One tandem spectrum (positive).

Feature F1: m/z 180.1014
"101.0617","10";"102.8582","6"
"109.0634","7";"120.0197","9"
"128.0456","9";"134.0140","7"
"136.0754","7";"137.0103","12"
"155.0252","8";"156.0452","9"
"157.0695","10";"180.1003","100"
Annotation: Tentative composition C10H14NO2+. A better scan would help confirm this. Eluted at 2.3 min.

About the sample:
Organism: Homo sapiens
MS platform: maXis
Clinical group: healthy
Material: feces
Data set: DrugMetabolism
